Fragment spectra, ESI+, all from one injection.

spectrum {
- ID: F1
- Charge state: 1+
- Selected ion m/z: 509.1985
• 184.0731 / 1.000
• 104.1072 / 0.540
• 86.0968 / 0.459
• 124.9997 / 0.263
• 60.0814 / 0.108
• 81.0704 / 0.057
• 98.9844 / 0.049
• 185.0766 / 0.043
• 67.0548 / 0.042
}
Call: Low-mass fragments fit 104.1072 C5H14NO+, 86.0968 C5H12N+, 81.0704 C6H9+, 60.0814 C3H10N+. Retention time: 2.7 min.

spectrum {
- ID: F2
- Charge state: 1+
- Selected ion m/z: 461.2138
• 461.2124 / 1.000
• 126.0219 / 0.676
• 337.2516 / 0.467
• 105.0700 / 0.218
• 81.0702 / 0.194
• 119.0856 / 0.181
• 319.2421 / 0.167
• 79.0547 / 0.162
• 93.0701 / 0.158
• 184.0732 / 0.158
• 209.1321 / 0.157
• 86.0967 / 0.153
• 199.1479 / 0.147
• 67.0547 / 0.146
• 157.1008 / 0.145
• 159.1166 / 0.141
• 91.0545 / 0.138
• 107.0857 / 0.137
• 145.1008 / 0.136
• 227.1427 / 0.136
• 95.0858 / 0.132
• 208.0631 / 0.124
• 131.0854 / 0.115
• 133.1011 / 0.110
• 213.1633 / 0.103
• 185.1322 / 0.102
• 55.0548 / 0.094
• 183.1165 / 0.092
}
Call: Low-mass fragments fit 159.1166 C12H15+, 157.1008 C12H13+, 145.1008 C11H13+, 133.1011 C10H13+, 131.0854 C10H11+, 119.0856 C9H11+, 107.0857 C8H11+, 105.0700 C8H9+, 95.0858 C7H11+, 93.0701 C7H9+, 91.0545 C7H7+, 86.0967 C5H12N+, 81.0702 C6H9+, 79.0547 C6H7+, 67.0547 C5H7+, 55.0548 C4H7+. Retention time: 2.6 min.

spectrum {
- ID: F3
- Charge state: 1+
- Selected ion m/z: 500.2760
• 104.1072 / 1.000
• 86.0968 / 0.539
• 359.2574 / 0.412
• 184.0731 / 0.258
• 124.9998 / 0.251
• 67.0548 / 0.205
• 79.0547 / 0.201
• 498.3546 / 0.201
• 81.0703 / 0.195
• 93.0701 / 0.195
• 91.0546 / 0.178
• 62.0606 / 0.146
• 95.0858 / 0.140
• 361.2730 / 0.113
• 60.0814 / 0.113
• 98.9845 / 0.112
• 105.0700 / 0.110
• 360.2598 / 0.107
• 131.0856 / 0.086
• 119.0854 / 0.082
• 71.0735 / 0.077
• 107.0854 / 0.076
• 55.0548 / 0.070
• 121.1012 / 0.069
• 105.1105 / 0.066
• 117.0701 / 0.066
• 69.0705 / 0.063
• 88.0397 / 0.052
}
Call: Tentative composition C25H43NO7P+. Likely class: Glycerophospholipids. Confidence 0.79. Retention time: 2.8 min.
Assigned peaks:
  361.2730 = C23H37O3+ loss of C2H6NO4P
  359.2574 = C23H35O3+ loss of C2H8NO4P
  184.0731 = C5H15NO4P+
  131.0856 = C10H11+
  124.9998 = C2H6O4P+
  121.1012 = C9H13+
  119.0854 = C9H11+
  117.0701 = C9H9+
  107.0854 = C8H11+
  105.0700 = C8H9+
  104.1072 = C5H14NO+
  98.9845 = H4O4P+
  95.0858 = C7H11+
  93.0701 = C7H9+
  91.0546 = C7H7+
  88.0397 = C3H6NO2+
  86.0968 = C5H12N+
  81.0703 = C6H9+
  79.0547 = C6H7+
  69.0705 = C5H9+
  67.0548 = C5H7+
  62.0606 = C2H8NO+
  60.0814 = C3H10N+
  55.0548 = C4H7+

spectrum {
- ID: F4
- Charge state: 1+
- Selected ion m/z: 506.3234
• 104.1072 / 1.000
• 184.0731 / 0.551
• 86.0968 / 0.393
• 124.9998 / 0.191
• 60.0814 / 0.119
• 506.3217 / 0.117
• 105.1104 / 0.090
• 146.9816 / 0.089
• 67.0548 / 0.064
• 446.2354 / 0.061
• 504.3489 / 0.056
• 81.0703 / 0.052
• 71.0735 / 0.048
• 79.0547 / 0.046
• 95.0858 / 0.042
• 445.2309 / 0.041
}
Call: Ion C25H49NO7P+, likely [M+H]+ of C25H48NO7P; structure open. Likely class: Glycerophospholipids. Confidence 0.93. Retention time: 2.9 min.
Assigned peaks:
  506.3217 = C25H49NO7P+ precursor
  184.0731 = C5H15NO4P+
  124.9998 = C2H6O4P+
  104.1072 = C5H14NO+
  95.0858 = C7H11+
  86.0968 = C5H12N+
  81.0703 = C6H9+
  79.0547 = C6H7+
  67.0548 = C5H7+
  60.0814 = C3H10N+

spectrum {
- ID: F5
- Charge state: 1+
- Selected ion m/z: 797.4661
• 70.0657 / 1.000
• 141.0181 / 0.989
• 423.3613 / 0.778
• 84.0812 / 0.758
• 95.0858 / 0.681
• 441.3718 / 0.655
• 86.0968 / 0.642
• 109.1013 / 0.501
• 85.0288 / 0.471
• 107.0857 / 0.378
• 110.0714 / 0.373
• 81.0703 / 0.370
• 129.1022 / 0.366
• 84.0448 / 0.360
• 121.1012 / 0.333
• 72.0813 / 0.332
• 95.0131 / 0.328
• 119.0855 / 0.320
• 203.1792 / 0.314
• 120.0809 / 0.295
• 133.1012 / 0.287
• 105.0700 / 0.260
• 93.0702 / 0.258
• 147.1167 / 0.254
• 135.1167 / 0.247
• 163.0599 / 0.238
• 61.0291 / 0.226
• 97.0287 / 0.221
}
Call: Low-mass fragments fit 147.1167 C11H15+, 135.1167 C10H15+, 133.1012 C10H13+, 121.1012 C9H13+, 120.0809 C8H10N+, 119.0855 C9H11+, 110.0714 C5H8N3+, 109.1013 C8H13+, 107.0857 C8H11+, 105.0700 C8H9+, 97.0287 C5H5O2+, 95.0858 C7H11+, 95.0131 C5H3O2+, 93.0702 C7H9+, 86.0968 C5H12N+, 85.0288 C4H5O2+, 84.0812 C5H10N+, 84.0448 C4H6NO+, 81.0703 C6H9+, 72.0813 C4H10N+, 70.0657 C4H8N+, 61.0291 C2H5O2+. Retention time: 2.7 min.

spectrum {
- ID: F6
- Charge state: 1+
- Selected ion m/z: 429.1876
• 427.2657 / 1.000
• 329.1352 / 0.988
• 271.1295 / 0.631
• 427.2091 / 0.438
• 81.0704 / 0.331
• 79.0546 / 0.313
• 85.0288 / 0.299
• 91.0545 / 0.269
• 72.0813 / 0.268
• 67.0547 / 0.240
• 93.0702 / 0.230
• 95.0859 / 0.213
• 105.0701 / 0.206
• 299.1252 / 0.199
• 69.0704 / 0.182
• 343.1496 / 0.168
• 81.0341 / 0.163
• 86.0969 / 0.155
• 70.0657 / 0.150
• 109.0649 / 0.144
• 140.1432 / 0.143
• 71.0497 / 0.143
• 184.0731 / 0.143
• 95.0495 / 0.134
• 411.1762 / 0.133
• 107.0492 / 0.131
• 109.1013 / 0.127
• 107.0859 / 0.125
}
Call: Low-mass fragments fit 140.1432 C9H18N+, 109.1013 C8H13+, 107.0859 C8H11+, 105.0701 C8H9+, 95.0859 C7H11+, 95.0495 C6H7O+, 93.0702 C7H9+, 91.0545 C7H7+, 86.0969 C5H12N+, 85.0288 C4H5O2+, 81.0704 C6H9+, 81.0341 C5H5O+, 79.0546 C6H7+, 72.0813 C4H10N+, 71.0497 C4H7O+, 70.0657 C4H8N+, 69.0704 C5H9+, 67.0547 C5H7+. Retention time: 2.7 min.

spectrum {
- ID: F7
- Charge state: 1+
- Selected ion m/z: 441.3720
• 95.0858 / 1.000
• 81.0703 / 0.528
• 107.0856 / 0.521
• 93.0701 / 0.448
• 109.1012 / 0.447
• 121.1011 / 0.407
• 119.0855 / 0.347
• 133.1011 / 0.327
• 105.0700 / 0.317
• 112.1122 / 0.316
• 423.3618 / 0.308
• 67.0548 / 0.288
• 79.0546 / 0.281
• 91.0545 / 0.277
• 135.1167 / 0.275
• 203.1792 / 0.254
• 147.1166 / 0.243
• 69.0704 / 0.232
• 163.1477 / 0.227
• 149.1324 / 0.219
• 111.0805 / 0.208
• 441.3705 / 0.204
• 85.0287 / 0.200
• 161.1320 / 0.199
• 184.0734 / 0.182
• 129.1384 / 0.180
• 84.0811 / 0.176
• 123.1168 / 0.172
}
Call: Precursor loses H2O to 423.3618. Low-mass fragments fit 163.1477 C12H19+, 161.1320 C12H17+, 149.1324 C11H17+, 147.1166 C11H15+, 135.1167 C10H15+, 133.1011 C10H13+, 129.1384 C7H17N2+, 123.1168 C9H15+, 121.1011 C9H13+, 119.0855 C9H11+, 112.1122 C7H14N+, 109.1012 C8H13+, 107.0856 C8H11+, 105.0700 C8H9+, 95.0858 C7H11+, 93.0701 C7H9+, 91.0545 C7H7+, 85.0287 C4H5O2+, 84.0811 C5H10N+, 81.0703 C6H9+, 79.0546 C6H7+, 69.0704 C5H9+, 67.0548 C5H7+. Retention time: 2.7 min.

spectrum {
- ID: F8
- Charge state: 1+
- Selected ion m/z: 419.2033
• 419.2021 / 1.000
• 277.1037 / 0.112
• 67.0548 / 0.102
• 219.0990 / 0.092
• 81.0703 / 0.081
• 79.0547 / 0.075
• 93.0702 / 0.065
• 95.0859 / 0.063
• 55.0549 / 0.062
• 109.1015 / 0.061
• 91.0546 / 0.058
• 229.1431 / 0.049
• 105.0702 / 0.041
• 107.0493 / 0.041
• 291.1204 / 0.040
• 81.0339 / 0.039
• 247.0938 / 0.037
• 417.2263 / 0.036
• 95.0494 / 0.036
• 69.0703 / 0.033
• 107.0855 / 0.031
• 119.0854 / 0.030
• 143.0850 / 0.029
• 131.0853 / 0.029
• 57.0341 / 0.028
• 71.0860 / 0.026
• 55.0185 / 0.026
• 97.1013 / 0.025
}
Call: Low-mass fragments fit 143.0850 C11H11+, 131.0853 C10H11+, 119.0854 C9H11+, 109.1015 C8H13+, 107.0855 C8H11+, 107.0493 C7H7O+, 105.0702 C8H9+, 97.1013 C7H13+, 95.0859 C7H11+, 95.0494 C6H7O+, 93.0702 C7H9+, 91.0546 C7H7+, 81.0703 C6H9+, 81.0339 C5H5O+, 79.0547 C6H7+, 71.0860 C5H11+, 69.0703 C5H9+, 67.0548 C5H7+, 57.0341 C3H5O+, 55.0549 C4H7+, 55.0185 C3H3O+. Retention time: 2.8 min.

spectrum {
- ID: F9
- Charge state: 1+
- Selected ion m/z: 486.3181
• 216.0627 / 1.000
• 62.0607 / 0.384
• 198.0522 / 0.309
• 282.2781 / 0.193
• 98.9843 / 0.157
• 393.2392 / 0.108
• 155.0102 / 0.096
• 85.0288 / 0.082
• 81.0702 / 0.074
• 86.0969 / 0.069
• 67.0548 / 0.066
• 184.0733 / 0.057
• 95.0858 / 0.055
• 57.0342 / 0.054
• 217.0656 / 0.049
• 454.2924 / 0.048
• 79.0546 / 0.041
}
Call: Tentative composition C22H49NO8P+. Another ion of the same compound would help confirm this. Confidence 0.62. Retention time: 2.8 min.
Assigned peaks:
  454.2924 = C21H45NO7P+ loss of CH4O
  393.2392 = C19H38O6P+ loss of C3H11NO2
  282.2781 = C18H36NO+
  216.0627 = C5H15NO6P+
  198.0522 = C5H13NO5P+
  184.0733 = C5H15NO4P+
  155.0102 = C3H8O5P+
  98.9843 = H4O4P+
  95.0858 = C7H11+
  86.0969 = C5H12N+
  85.0288 = C4H5O2+
  81.0702 = C6H9+
  79.0546 = C6H7+
  67.0548 = C5H7+
  62.0607 = C2H8NO+
  57.0342 = C3H5O+

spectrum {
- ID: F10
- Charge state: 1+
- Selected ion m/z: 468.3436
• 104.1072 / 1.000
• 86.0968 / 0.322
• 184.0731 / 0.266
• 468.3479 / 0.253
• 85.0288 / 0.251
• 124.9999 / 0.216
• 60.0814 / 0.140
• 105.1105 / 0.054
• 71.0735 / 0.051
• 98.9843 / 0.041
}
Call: Likely the lipid LPC O-15:0 (C23H50NO6P, [M+H]+). Confidence 0.72. Retention time: 2.9 min.
Assigned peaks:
  468.3479 = C23H51NO6P+ precursor
  184.0731 = C5H15NO4P+
  124.9999 = C2H6O4P+
  104.1072 = C5H14NO+
  98.9843 = H4O4P+
  86.0968 = C5H12N+
  85.0288 = C4H5O2+
  60.0814 = C3H10N+

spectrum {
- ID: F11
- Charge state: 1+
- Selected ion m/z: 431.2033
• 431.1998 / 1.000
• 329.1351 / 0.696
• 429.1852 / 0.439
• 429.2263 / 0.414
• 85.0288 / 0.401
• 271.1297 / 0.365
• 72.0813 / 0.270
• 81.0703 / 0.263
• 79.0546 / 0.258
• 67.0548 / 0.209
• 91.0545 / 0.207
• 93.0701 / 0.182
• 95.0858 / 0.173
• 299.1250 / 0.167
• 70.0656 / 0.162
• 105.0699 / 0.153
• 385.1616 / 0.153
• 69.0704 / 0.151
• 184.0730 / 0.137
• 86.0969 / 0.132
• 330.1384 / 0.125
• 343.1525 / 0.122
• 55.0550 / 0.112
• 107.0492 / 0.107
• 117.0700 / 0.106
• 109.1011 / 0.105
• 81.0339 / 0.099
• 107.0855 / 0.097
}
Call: Precursor loses C2H6O to 385.1616. Low-mass fragments fit 117.0700 C9H9+, 109.1011 C8H13+, 107.0855 C8H11+, 105.0699 C8H9+, 95.0858 C7H11+, 93.0701 C7H9+, 91.0545 C7H7+, 86.0969 C5H12N+, 85.0288 C4H5O2+, 81.0703 C6H9+, 81.0339 C5H5O+, 79.0546 C6H7+, 72.0813 C4H10N+, 70.0656 C4H8N+, 69.0704 C5H9+, 67.0548 C5H7+, 55.0550 C4H7+. Retention time: 2.6 min.

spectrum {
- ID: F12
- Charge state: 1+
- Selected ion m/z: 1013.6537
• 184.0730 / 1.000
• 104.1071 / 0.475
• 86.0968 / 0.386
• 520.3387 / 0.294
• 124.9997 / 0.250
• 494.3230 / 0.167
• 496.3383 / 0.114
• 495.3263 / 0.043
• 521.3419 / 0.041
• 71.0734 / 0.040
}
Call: Likely the lipid LPC 16:0 (C24H50NO7P, [2M+Na]+). Another ion of the same compound would help confirm this. Confidence 0.83. Retention time: 2.9 min.
Assigned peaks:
  104.1071 = C5H14NO+
  86.0968 = C5H12N+

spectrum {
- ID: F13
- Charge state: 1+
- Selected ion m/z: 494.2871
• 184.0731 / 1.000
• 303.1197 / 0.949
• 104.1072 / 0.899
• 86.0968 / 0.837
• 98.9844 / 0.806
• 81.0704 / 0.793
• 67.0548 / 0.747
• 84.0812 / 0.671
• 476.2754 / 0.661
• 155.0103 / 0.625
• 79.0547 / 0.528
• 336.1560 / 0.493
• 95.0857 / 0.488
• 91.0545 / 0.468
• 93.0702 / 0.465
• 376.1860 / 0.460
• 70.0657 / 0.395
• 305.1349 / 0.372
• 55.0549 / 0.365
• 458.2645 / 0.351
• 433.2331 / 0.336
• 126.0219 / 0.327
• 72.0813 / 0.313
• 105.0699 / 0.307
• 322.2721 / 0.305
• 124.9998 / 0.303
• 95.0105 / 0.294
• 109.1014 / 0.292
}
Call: Likely the lipid PE 18:1 (C23H44NO8P, [M+H]+). This scan alone may not settle the call. Confidence 0.78. Retention time: 2.6 min.
Assigned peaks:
  336.1560 = C14H27NO6P+ loss of C9H18O2
  303.1197 = C10H24O8P+ loss of C13H21N
  184.0731 = C5H15NO4P+
  155.0103 = C3H8O5P+
  124.9998 = C2H6O4P+
  109.1014 = C8H13+
  105.0699 = C8H9+
  104.1072 = C5H14NO+
  98.9844 = H4O4P+
  95.0857 = C7H11+
  93.0702 = C7H9+
  91.0545 = C7H7+
  86.0968 = C5H12N+
  84.0812 = C5H10N+
  81.0704 = C6H9+
  79.0547 = C6H7+
  72.0813 = C4H10N+
  70.0657 = C4H8N+
  67.0548 = C5H7+
  55.0549 = C4H7+

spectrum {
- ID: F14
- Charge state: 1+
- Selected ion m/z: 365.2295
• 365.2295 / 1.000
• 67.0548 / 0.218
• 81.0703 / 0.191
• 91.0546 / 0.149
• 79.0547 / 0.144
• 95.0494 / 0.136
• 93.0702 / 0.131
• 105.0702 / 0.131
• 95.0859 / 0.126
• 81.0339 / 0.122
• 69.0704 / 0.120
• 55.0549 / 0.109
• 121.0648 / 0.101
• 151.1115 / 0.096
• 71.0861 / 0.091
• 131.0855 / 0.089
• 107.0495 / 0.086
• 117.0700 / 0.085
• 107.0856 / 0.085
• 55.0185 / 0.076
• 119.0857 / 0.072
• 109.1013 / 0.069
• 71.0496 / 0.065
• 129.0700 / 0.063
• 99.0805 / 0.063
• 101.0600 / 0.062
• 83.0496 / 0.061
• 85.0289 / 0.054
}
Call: Low-mass fragments fit 131.0855 C10H11+, 129.0700 C10H9+, 119.0857 C9H11+, 117.0700 C9H9+, 109.1013 C8H13+, 107.0856 C8H11+, 107.0495 C7H7O+, 105.0702 C8H9+, 101.0600 C5H9O2+, 95.0859 C7H11+, 95.0494 C6H7O+, 93.0702 C7H9+, 91.0546 C7H7+, 85.0289 C4H5O2+, 83.0496 C5H7O+, 81.0703 C6H9+, 81.0339 C5H5O+, 79.0547 C6H7+, 71.0861 C5H11+, 71.0496 C4H7O+, 69.0704 C5H9+, 67.0548 C5H7+, 55.0549 C4H7+, 55.0185 C3H3O+. Retention time: 2.7 min.

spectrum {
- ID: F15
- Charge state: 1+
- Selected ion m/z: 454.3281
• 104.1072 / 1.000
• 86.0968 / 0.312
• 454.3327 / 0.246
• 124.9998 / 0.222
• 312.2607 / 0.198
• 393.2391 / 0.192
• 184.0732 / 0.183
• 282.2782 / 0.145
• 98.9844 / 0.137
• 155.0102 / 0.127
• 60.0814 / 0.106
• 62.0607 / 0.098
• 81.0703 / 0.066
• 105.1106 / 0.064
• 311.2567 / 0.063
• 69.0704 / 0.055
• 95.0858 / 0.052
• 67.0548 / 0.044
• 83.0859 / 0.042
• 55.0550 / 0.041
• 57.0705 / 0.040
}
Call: A weak lead: LPC O-14:0, C22H48NO6P, [M+H]+. Confidence 0.67. Retention time: 2.8 min.
Assigned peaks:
  454.3327 = C22H49NO6P+ precursor
  282.2782 = C18H36NO+ loss of C4H13O5P
  184.0732 = C5H15NO4P+
  155.0102 = C3H8O5P+
  124.9998 = C2H6O4P+
  104.1072 = C5H14NO+
  98.9844 = H4O4P+
  95.0858 = C7H11+
  86.0968 = C5H12N+
  83.0859 = C6H11+
  81.0703 = C6H9+
  69.0704 = C5H9+
  67.0548 = C5H7+
  62.0607 = C2H8NO+
  60.0814 = C3H10N+
  57.0705 = C4H9+
  55.0550 = C4H7+

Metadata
Organism: Mus musculus
MS platform: Q Exactive Plus
Sample metadata: treatment: infected, vehicle (water); method: C8 column, positive mode, Q Exactive Plus; health: acute Chagas disease; time: 17 days after infection; strain: C3H/HeJ; material: oesophagus
Title: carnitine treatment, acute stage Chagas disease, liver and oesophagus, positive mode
